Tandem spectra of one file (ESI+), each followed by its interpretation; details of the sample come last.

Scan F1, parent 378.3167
131.0022(12) / 145.1220(100) C8H17O2+ / 147.1257(11) / 166.1309(15)
263.2374(11) C18H31O+ (loss of C2H13NO4) / 289.2687(6) / 316.0858(8) / 319.1355(8)
363.3086(10) / 376.1683(10)
Best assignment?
Likely formula C20H40O5 ([M+NH4]+, ion C20H44NO5+). This scan alone may not settle the call. It comes off at 574 s.
Candidates, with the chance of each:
- 44% 1,6,11,16,21-pentaoxacyclopentacosane, C1CCOCCCCOCCCCOCCCCOCCCCOC1 as [M+NH4]+
- 4% 4-[4-[4-[4-(4-aminobutoxy)butoxy]butoxy]butoxy]butan-1-ol, NCCCCOCCCCOCCCCOCCCCOCCCCO as [M+H]+
- 52% something else

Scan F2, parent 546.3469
98.9768(6) / 103.0341(15) / 104.1055(100) C5H14NO+ / 124.9951(18)
184.0753(13) C12H10NO+ / 286.1186(6) C13H21NO4P+ / 477.3300(5) C25H50O6P+ (loss of C3H3NO) / 528.3522(34)
529.3290(12) C28H50O7P+ (loss of NH3) / 530.3495(5)
Annotation?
Tentatively the lipid LPC 20:3 (C28H52NO7P, [M+H]+). This scan alone may not settle the call. It comes off at 583 s.

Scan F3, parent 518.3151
104.1056(32) C5H14NO+ / 105.1051(5) / 459.2462(100) C21H41NaO7P+ (loss of C3H9N) / 460.2482(24)
502.3165(5) / 518.3190(79) precursor
Which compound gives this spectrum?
Tentatively the lipid LPC 16:0 (C24H50NO7P, [M+Na]+). This scan alone may not settle the call. It comes off at 587 s.

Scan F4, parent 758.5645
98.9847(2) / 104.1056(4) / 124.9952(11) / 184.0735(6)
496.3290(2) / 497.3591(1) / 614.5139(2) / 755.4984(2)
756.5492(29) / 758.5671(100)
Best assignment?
Composition C42H81NO8P+; not identified further. It comes off at 592 s.

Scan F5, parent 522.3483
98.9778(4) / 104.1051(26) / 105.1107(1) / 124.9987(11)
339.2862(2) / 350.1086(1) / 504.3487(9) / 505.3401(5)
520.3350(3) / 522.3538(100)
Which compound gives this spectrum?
Composition C26H53NO7P+; not identified further. It comes off at 593 s.

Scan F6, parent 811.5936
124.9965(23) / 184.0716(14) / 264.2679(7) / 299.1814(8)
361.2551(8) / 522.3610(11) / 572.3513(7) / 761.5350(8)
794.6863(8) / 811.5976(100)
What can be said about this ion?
Tentative composition C46H85NO8P+. What was isolated is the M+1 isotope of that ion. It comes off at 593 s.

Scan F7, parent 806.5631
98.9844(2) H4O4P+ / 104.1056(5) C5H14NO+ / 105.1093(1) / 124.9989(15) C2H6O4P+
126.0043(2) / 184.0777(13) / 185.0856(1) / 496.3198(1) C27H47NO5P+
747.4985(1) / 806.5676(100) precursor
What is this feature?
Likely formula C46H80NO8P ([M+H]+, ion C46H81NO8P+). It comes off at 594 s.

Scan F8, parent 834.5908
86.0882(20) / 107.0830(30) / 184.1174(20) / 485.2675(18) C25H42O7P+
496.3274(37) / 508.5010(21) / 575.4999(60) C37H67O4+ / 576.4976(93) C36H66NO4+
791.3696(17) / 834.6002(100) precursor
Best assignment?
Tentative composition C48H85NO8P+. This scan alone may not settle the call. It comes off at 596 s.

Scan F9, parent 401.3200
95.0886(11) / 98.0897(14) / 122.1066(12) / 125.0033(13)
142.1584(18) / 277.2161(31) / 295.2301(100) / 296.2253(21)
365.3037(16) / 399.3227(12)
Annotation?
Low-mass fragments fit 142.1584 C9H20N+. It comes off at 598 s.

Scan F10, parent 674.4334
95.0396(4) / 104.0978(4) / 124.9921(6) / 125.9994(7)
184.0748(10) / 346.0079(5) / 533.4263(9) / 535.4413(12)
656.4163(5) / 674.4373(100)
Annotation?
Tentative composition C35H65NO9P+. This scan alone may not settle the call. It comes off at 604 s.

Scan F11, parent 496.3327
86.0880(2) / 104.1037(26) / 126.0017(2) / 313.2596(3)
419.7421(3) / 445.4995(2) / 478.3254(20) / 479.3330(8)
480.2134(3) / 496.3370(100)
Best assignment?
Tentative composition C24H51NO7P+. It comes off at 610 s.

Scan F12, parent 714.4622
106.0985(2) / 125.0007(17) / 184.0762(5) C12H10NO+ / 501.3112(2)
575.5021(20) C37H67O4+ (loss of CH2NO5P) / 576.4988(9) C36H66NO4+ (loss of C2H3O5P) / 577.5169(10) C37H69O4+ (loss of CNO5P) / 597.0049(2)
712.5394(4) / 714.4728(100) precursor
What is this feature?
Tentative composition C38H69NO9P+. This scan alone may not settle the call. It comes off at 611 s.

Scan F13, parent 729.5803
98.9806(4) / 104.1075(10) C5H14NO+ / 124.9995(28) C2H6O4P+ / 184.0760(30) C12H10NO+
589.5312(3) / 590.5177(3) / 711.5526(3) / 726.5653(7)
727.5382(3) / 729.5833(100) precursor
What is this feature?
Tentatively the lipid SM 36:2;O2 (C41H81N2O6P, [M+H]+). It comes off at 619 s.

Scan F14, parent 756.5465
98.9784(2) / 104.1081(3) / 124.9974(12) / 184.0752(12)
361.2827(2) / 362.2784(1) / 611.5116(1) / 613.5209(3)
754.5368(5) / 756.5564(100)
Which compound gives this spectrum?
Tentative composition C42H79NO8P+. It comes off at 624 s.

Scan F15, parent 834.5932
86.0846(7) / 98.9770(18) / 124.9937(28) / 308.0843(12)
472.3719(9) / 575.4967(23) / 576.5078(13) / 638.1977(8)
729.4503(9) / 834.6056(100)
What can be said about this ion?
Tentative composition C48H85NO8P+. It comes off at 632 s.

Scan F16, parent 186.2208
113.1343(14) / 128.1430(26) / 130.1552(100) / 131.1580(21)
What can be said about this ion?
Composition C12H28N+; not identified further. This scan alone may not settle the call. Some main peaks are unassigned, so the spectrum may be mixed. It comes off at 633 s.

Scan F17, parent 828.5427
104.0964(30) / 105.0645(22) / 124.9930(29) / 461.7961(20)
594.3616(61) / 646.4833(25) / 675.4380(22) C39H64O7P+ (loss of C7H16NNaO) / 682.6614(19)
812.5263(31) C46H78NaO8P+• / 828.5534(100) precursor
What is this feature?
Tentatively the lipid PC 38:6 (C46H80NO8P, [M+Na]+). This ion alone may not settle the call. It comes off at 638 s.

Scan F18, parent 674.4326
124.9959(9) / 184.0799(2) C5H14NO6+ / 346.0071(1) / 534.4188(1) C33H59O3P+•
535.4282(1) C33H60O3P+ (loss of C2H5NO6) / 654.4260(1) / 658.4370(2) / 659.4110(1) C34H62NO9P+•
672.4038(2) / 674.4337(100) precursor
Annotation?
Tentative composition C35H65NO9P+. This scan alone may not settle the call. It comes off at 640 s.

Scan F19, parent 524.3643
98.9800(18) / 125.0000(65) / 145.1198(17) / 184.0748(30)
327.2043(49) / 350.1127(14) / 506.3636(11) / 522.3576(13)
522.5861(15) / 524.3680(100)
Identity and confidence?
Tentative composition C26H55NO7P+. It comes off at 641 s.

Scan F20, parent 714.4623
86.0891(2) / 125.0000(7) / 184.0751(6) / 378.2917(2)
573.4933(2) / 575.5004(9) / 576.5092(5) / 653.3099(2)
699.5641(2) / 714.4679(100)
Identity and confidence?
Tentative formulas, best first: C36H70NNaO9P+, score 0.09. It comes off at 643 s.

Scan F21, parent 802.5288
95.0827(14) / 109.0979(13) / 124.9960(12) / 146.9813(25) C2H5NaO4P+
184.0763(15) / 313.2719(42) C19H37O3+ / 621.4869(48) / 745.4769(100) C41H71NaO8P+ (loss of C3H7N)
746.4667(27) C40H70NNaO8P+ (loss of C4H8) / 802.5372(54) precursor
Best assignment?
Tentative composition C44H78NNaO8P+. It comes off at 649 s.

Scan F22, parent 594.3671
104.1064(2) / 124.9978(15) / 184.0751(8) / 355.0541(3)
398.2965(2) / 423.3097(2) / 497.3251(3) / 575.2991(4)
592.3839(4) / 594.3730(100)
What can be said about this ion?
Low-mass fragments fit 104.1064 C5H14NO+. It comes off at 651 s.

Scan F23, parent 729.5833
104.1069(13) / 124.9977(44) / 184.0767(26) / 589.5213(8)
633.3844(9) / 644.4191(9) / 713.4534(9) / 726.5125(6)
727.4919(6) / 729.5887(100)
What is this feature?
Probably SM 36:2;O2, C41H81N2O6P, as [M+H]+. It comes off at 652 s.

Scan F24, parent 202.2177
89.9116(4) / 100.1105(60) C6H14N+ (loss of C6H14O) / 101.1163(5) / 115.9481(4)
142.1583(100) C9H20N+ (loss of C3H8O) / 143.1566(10)
What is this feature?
Likely formula C12H27NO ([M+H]+, ion C12H28NO+). It comes off at 658 s.

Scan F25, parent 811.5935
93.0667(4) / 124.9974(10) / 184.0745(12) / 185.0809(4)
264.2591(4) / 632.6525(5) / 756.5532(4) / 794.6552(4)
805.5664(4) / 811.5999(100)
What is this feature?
Tentative composition C46H85NO8P+. What was isolated is the M+1 isotope of that ion. It comes off at 659 s.

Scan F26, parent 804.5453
104.1011(4) / 124.9976(8) / 146.9852(7) / 184.0767(10)
313.2743(7) / 621.4806(6) / 745.4760(13) C41H71NaO8P+ (loss of C3H9N) / 746.4655(10) C40H70NNaO8P+ (loss of C4H10)
747.5052(5) / 804.5488(100) precursor
Identity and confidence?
Tentatively the lipid PC 36:4 (C44H80NO8P, [M+Na]+). It comes off at 660 s.

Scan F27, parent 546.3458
104.1027(51) / 323.1504(4) / 397.1976(4) / 485.2598(6)
487.2787(83) C23H45NaO7P+ (loss of C3H9N) / 488.2785(21) / 489.2708(5) / 531.2766(4)
546.3506(100) precursor
What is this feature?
Probably LPC 18:0, C26H54NO7P, as [M+Na]+. It comes off at 662 s.

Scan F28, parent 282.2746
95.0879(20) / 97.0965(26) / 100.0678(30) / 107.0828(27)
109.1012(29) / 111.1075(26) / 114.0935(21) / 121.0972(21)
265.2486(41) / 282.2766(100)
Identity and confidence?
Tentative composition C18H36NO+. This scan alone may not settle the call. Some main peaks are unassigned, so the spectrum may be mixed. It comes off at 665 s.

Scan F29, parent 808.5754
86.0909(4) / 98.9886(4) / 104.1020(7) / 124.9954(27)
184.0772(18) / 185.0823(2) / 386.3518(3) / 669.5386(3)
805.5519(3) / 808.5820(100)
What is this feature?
Tentative composition C46H83NO8P+. It comes off at 667 s.

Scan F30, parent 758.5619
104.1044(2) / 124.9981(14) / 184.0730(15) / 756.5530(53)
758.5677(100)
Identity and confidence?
Composition C42H81NO8P+; not identified further. It comes off at 669 s.

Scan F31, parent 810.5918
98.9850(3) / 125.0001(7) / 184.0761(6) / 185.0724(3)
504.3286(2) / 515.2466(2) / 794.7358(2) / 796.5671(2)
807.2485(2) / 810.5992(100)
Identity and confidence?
Likely formula C46H84NO8P ([M+H]+, ion C46H85NO8P+). It comes off at 670 s.

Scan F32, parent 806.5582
98.9824(7) H4O4P+ / 104.1060(13) C5H14NO+ / 119.0815(3) / 124.9980(39) C2H6O4P+
184.0757(31) C12H10NO+ / 747.4982(3) / 783.5674(3) / 804.2623(3)
804.5547(6) / 806.5625(100) precursor
What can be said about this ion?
Tentatively the lipid PC 38:6 (C46H80NO8P, [M+H]+). It comes off at 670 s.

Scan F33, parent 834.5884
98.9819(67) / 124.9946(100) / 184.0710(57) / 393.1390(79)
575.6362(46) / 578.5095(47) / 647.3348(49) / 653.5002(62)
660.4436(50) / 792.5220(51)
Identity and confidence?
Tentative composition C48H85NO8P+. This scan alone may not settle the call. It comes off at 676 s.

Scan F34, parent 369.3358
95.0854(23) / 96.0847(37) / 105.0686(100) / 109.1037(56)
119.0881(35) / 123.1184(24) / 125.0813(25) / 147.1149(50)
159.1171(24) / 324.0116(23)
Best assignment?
Low-mass fragments fit 159.1171 C12H15+, 95.0854 C7H11+. It comes off at 678 s.

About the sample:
Organism or sample type: Homo sapiens
Instrument: micrOTOF-Q II
Study design: Metabolomics and lipidomics of cells infected with SARS-CoV-2 to find biomarkers of the inflammatory condition.
Sample: method: HPLC-MS, micrOTOF-Q II
Data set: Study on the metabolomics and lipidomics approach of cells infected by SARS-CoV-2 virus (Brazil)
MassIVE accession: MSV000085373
